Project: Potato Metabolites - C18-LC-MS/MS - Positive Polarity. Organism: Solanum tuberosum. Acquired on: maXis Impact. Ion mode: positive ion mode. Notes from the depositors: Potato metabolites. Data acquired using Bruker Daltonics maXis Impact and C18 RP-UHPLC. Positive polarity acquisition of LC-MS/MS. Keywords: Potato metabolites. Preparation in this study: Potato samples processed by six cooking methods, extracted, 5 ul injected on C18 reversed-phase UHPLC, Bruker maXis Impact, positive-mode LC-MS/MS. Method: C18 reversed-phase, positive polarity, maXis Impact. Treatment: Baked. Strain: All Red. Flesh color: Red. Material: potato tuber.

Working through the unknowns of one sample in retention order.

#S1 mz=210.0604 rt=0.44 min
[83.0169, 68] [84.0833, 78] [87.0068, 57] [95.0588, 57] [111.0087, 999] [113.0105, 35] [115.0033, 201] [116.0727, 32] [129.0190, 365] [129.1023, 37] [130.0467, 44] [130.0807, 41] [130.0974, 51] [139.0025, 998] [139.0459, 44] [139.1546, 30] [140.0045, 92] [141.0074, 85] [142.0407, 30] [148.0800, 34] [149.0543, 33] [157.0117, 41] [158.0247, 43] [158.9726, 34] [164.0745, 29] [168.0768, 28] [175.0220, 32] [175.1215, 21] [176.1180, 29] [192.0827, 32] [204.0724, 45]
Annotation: Likely Citric acid, O=C(O)CC(O)(CC(=O)O)C(=O)O (C6H8O7, [M+NH4]+). Class: Carboxylic acids and derivatives. Estimated probability 0.76.
Candidates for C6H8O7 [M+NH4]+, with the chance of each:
  Citric acid, O=C(O)CC(O)(CC(=O)O)C(=O)O, p=76%
  not listed, p=24%
Peak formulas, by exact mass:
  87.0068 C3H3O3+
  111.0087 C5H3O3+ (loss of CH9NO4)
  115.0033 C4H3O4+ (loss of C2H9NO3)
  129.0190 C5H5O4+ (loss of CH7NO3)

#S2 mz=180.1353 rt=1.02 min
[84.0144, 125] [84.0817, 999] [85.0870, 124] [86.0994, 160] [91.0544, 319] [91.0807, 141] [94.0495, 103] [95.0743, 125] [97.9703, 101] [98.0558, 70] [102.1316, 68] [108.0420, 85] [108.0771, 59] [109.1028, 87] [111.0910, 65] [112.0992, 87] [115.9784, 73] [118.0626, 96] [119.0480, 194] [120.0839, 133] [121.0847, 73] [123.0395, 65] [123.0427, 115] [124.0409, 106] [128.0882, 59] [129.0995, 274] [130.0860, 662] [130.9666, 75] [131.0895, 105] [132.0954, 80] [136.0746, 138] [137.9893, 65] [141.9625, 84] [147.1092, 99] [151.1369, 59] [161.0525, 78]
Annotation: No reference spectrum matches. Formula: undetermined. By mass alone: 84.0817 C5H10N+.

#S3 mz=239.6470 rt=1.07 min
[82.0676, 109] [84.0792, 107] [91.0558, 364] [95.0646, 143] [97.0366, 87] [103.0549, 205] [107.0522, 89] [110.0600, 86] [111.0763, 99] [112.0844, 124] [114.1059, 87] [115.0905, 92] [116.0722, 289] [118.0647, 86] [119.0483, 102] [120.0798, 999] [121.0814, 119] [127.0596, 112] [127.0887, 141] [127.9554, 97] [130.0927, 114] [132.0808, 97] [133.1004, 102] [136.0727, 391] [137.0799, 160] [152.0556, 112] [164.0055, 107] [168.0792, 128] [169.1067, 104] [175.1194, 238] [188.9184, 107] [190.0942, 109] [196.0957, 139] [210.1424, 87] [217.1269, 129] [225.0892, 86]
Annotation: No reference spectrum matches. Formula: undetermined.

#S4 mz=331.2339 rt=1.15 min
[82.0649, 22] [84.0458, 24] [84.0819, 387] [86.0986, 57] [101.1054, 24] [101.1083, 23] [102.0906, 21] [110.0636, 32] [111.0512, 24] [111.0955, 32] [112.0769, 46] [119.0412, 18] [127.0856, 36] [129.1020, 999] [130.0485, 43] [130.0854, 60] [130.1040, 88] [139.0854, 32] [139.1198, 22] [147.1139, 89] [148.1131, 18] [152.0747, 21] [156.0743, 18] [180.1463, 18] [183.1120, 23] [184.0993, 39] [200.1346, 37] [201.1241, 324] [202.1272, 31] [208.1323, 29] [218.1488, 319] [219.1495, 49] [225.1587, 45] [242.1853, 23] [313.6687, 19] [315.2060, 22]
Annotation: [M+H]+ of C15H30N4O4; a weak lead is Lys-Leu-Ala, CC(C)CC(NC(=O)C(N)CCCCN)C(=O)NC(C)C(=O)O or something close to it. Estimated probability 0.51.
Peak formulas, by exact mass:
  84.0819 C5H10N+
  112.0769 C6H10NO+
  130.0854 C6H12NO2+
  147.1139 C6H15N2O2+
  201.1241 C9H17N2O3+
  218.1488 C9H20N3O3+
  225.1587 C12H21N2O2+

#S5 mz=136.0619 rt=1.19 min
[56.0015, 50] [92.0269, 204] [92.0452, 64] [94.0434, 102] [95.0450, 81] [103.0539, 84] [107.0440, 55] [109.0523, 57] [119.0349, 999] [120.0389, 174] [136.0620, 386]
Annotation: Ion formula C5H6N5+; adduct and structure open. A better scan would help confirm this. Estimated probability 0.98.
Peak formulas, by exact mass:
  119.0349 C5H3N4+ (loss of NH3)
  136.0620 C5H6N5+ (precursor)

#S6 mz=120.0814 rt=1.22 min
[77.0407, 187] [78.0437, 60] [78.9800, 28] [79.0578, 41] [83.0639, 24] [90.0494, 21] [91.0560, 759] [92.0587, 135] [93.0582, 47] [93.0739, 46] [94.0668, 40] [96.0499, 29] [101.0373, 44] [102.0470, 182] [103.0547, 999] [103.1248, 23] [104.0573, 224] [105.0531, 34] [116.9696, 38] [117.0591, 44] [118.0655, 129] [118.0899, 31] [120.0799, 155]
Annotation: Ion formula C8H10N+; adduct and structure open. A better scan would help confirm this.

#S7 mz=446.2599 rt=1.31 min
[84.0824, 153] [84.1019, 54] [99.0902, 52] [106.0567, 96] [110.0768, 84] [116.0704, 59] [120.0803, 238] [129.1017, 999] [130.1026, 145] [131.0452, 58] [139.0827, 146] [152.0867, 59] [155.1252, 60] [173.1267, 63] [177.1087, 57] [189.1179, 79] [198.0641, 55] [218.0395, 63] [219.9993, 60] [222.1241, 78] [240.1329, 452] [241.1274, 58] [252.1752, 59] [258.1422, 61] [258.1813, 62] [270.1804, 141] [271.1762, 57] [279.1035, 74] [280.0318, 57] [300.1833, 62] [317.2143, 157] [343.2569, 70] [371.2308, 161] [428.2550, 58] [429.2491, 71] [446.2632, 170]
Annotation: C19H36N5O7+; most likely C19H35N5O7 as [M+H]+. No structure assigned. A better scan would help confirm this. Estimated probability 0.92.
Candidates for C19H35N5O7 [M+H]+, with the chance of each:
  CC(C)CC(NC(=O)C(CCCCN)NC(=O)C(N)CCC(=O)O)C(=O)NCC(=O)O (in silico), p=10%
  not listed, p=90%
Peak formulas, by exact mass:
  116.0704 C5H10NO2+
  131.0452 C4H7N2O3+
  218.0395 C6H8N3O6+
  222.1241 C11H16N3O2+
  240.1329 C11H18N3O3+
  241.1274 C9H21O7+
  258.1422 C6H20N5O6+
  258.1813 C12H24N3O3+
  270.1804 C13H24N3O3+
  271.1762 C12H23N4O3+
  300.1833 C16H22N5O+
  343.2569 C18H35N2O4+
  371.2308 C17H31N4O5+ (loss of C2H5NO2)
  446.2632 C19H36N5O7+ (precursor)

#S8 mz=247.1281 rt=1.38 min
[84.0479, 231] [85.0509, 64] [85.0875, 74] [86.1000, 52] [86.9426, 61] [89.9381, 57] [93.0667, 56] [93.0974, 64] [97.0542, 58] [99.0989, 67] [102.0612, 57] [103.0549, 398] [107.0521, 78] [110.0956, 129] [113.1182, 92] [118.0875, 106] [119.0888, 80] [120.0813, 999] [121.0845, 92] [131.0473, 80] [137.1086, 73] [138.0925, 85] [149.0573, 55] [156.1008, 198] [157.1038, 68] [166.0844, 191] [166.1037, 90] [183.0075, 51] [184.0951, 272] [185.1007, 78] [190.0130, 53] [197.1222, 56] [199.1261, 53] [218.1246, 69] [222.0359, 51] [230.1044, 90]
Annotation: Ion formula probably C10H19N2O5+. A better scan would help confirm this. Estimated probability 0.86.
Candidates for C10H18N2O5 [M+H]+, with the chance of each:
  2-amino-5-[[(1S)-1-carboxybutyl]amino]-5-oxopentanoic acid, CCCC(NC(=O)CCC(N)C(=O)O)C(=O)O, p=4%
  2,6-diamino-7-methyl-5-oxononanedioic acid, CC(CC(=O)O)C(N)C(=O)CCC(N)C(=O)O, p=4%
  gamma-glutamylvaline, CC(C)C(NC(=O)CCC(N)C(=O)O)C(=O)O, p=3%
  not listed, p=89%
Peak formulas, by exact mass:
  93.0667 C2H9N2O2+
  103.0549 C8H7+
  110.0956 C7H12N+
  118.0875 C5H12NO2+
  137.1086 C8H13N2+
  138.0925 C8H12NO+
  156.1008 C8H14NO2+ (loss of C2H5NO3)
